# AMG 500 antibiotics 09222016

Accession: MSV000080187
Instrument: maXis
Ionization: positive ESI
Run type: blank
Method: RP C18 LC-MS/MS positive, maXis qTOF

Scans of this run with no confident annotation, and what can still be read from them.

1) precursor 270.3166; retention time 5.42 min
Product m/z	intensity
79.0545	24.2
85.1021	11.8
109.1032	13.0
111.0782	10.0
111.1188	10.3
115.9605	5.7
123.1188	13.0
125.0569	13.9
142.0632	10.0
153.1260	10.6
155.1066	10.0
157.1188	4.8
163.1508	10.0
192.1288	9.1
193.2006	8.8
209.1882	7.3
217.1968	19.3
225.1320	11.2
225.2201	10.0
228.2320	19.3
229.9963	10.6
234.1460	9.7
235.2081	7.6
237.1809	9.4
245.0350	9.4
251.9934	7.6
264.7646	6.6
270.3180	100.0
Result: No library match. No confident formula. Small ions: 85.1021 C6H13+.

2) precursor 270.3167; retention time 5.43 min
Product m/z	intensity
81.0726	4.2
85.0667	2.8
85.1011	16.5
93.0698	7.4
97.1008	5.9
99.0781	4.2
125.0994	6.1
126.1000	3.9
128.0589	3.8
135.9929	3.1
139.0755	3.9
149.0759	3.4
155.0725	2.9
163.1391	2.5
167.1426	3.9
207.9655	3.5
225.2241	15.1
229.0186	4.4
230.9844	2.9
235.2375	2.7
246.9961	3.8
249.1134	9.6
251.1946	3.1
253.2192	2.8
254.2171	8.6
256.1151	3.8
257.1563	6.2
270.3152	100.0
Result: Ion formula probably C18H40N+.

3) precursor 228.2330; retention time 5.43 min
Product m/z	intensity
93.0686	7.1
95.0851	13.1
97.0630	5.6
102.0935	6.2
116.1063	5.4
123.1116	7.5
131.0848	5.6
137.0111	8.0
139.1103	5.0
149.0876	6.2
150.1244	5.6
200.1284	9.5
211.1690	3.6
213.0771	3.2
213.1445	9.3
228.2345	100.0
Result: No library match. No confident formula.

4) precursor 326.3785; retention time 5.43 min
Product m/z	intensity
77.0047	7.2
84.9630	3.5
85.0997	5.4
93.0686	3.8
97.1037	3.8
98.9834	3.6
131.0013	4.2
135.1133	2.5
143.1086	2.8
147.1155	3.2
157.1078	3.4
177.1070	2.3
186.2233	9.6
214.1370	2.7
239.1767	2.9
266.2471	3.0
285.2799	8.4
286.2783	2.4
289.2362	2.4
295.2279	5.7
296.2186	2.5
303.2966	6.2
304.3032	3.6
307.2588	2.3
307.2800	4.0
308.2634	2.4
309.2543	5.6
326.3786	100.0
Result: Ion formula probably C22H48N+.

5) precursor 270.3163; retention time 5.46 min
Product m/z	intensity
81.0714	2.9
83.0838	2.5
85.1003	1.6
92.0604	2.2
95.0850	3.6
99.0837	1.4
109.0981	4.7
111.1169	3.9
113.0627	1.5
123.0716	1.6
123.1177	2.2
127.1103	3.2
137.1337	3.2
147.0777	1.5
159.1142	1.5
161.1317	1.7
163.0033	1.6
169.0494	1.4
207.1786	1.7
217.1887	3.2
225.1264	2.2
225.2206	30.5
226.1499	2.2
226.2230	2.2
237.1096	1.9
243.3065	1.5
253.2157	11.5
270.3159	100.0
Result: Ion formula probably C18H40N+. This scan alone may not settle the call.

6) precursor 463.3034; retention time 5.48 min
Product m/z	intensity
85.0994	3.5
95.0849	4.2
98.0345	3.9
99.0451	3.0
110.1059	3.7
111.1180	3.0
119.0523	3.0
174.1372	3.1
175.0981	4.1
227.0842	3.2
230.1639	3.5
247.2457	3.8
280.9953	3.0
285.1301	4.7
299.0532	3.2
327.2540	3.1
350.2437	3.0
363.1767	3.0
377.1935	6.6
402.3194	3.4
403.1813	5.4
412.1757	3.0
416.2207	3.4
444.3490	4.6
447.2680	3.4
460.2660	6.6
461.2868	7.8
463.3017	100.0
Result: Ion formula probably C25H44NaO6+. This ion alone may not settle the call.

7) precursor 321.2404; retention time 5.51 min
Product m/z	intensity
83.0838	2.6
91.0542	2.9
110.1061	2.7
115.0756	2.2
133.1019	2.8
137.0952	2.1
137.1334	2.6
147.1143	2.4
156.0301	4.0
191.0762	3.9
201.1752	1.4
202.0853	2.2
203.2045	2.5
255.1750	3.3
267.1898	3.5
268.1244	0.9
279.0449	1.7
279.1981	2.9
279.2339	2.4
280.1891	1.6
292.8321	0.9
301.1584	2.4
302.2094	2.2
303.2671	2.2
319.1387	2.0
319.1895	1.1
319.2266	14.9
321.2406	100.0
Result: The ion is C18H34NaO3+. This ion alone may not settle the call.

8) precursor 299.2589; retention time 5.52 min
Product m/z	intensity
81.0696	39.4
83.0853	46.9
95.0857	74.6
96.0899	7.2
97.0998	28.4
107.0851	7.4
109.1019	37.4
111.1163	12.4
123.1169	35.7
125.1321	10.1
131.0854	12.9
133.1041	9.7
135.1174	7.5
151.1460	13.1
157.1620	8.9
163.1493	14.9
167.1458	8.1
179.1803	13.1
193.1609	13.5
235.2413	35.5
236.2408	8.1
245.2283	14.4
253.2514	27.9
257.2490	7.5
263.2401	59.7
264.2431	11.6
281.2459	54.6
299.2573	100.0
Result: C18H35O3+; most likely C18H34O3 as [M+H]+. No structure assigned.
Peaks: 81.0696 = C6H9+; 83.0853 = C6H11+; 95.0857 = C7H11+; 107.0851 = C8H11+; 109.1019 = C8H13+; 111.1163 = C8H15+; 123.1169 = C9H15+; 125.1321 = C9H17+; 131.0854 = C10H11+; 135.1174 = C10H15+; 179.1803 = C13H23+; 235.2413 = C17H31+ (loss of CH2O2 + H2O); 253.2514 = C17H33O+ (loss of CH2O2); 257.2490 = C16H33O2+ (loss of C2H2O); 281.2459 = C18H33O2+ (loss of H2O); 299.2573 = C18H35O3+ precursor
Possible structures for C18H34O3 [M+H]+ (probability): FA 18:1+1O, CCCCCCCCC1OC1CCCCCCCC(=O)O (13%); 9-Oxooctadecanoic acid, CCCCCCCCCC(=O)CCCCCCCC(=O)O (4%); 10-Oxooctadecanoic acid, CCCCCCCCC(=O)CCCCCCCCC(=O)O (4%); none of these (79%)

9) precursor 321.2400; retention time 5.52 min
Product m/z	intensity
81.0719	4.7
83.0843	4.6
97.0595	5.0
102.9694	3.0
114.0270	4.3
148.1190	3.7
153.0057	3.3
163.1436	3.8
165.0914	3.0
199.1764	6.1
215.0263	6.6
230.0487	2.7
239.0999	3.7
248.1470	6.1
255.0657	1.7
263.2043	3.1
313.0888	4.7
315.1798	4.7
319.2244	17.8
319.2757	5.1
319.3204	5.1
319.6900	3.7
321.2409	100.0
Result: The ion is C18H34NaO3+. This ion alone may not settle the call.

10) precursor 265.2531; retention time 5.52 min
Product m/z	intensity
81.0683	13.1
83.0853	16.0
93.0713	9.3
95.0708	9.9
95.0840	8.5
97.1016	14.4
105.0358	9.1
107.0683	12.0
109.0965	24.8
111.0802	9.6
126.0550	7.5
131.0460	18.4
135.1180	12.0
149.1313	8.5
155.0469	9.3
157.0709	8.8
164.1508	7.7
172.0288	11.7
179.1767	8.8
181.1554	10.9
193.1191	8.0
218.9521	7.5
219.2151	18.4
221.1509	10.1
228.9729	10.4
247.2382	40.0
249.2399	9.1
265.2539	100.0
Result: The ion is C18H33O+. Some main peaks are unassigned, so the spectrum may be mixed.

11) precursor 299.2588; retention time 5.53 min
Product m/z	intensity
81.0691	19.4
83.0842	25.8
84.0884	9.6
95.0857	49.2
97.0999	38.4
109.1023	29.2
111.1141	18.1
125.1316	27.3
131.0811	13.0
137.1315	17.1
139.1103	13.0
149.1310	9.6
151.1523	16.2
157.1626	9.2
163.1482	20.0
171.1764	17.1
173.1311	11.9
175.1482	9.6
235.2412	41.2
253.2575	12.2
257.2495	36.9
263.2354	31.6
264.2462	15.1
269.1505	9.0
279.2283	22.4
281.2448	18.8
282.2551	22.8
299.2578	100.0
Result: The ion is C18H35O3+. This scan alone may not settle the call.

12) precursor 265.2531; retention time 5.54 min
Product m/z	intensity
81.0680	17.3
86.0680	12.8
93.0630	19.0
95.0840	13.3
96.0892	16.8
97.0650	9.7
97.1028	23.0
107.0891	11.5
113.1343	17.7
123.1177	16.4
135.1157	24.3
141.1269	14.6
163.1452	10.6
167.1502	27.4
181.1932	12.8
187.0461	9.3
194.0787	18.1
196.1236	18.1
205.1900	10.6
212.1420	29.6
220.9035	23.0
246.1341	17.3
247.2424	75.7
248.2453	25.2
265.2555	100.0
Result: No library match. No confident formula. Neutral losses: H2O to 247.2424. Small ions: 123.1177 C9H15+.

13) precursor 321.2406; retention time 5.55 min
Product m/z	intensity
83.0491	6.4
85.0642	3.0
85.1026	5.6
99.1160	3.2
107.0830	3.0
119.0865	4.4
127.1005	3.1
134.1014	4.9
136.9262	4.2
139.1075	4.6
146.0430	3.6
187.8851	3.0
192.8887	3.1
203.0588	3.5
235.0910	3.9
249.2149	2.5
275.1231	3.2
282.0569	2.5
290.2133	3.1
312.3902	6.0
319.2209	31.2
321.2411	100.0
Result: The ion is C18H34NaO3+. This ion alone may not settle the call.

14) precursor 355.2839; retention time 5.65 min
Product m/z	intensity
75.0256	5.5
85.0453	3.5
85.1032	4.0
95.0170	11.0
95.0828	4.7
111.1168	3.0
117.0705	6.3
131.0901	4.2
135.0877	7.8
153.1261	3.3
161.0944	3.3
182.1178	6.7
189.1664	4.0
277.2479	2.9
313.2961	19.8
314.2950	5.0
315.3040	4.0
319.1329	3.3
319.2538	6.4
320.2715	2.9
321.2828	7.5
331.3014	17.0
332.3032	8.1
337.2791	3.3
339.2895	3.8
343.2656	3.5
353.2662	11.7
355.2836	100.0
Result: Ion formula probably C21H39O4+.

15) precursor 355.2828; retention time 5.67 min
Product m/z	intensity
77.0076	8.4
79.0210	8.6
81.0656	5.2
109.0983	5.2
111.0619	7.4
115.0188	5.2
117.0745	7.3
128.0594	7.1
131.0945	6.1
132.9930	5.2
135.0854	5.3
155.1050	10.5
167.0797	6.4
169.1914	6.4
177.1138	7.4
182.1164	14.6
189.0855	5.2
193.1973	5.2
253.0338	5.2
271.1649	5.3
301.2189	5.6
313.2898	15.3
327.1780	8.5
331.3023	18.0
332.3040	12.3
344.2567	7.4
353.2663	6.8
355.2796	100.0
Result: Ion formula probably C19H40NaO4+. This ion alone may not settle the call.

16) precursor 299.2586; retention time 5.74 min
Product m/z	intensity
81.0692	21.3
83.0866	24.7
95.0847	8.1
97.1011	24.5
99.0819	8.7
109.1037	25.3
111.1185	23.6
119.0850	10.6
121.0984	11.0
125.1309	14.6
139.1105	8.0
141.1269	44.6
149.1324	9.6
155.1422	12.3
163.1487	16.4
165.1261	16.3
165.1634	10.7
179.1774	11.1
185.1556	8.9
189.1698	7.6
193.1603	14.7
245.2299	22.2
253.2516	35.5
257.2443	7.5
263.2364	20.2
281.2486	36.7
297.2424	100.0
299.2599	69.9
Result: The ion is C18H35O3+.

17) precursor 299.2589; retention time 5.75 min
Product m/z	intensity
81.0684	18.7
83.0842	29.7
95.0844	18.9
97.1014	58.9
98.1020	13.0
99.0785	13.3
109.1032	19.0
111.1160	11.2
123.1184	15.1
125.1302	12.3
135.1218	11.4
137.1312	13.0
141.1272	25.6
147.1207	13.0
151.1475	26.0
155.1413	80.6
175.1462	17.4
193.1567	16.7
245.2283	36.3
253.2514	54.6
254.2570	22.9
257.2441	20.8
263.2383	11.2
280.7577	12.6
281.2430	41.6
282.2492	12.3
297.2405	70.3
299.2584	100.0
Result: The ion is C18H35O3+. This scan alone may not settle the call.

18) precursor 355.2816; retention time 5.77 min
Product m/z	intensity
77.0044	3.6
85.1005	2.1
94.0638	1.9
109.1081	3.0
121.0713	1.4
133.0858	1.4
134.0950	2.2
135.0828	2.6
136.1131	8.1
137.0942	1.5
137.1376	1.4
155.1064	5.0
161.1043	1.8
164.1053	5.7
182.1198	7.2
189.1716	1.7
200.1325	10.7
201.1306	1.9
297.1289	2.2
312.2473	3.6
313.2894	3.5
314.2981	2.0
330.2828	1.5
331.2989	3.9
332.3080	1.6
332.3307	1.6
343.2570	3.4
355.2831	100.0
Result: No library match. No confident formula. Small ions: 85.1005 C6H13+.

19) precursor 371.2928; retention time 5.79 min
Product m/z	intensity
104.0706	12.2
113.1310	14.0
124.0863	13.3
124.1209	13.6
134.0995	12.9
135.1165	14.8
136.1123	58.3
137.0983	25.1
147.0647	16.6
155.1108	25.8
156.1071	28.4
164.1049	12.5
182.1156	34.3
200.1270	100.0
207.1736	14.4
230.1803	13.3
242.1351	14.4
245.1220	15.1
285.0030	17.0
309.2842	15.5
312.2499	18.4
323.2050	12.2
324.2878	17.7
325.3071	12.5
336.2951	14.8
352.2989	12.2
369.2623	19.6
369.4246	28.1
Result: Ion formula probably C20H39N2O4+. Some main peaks are unassigned, so the spectrum may be mixed.
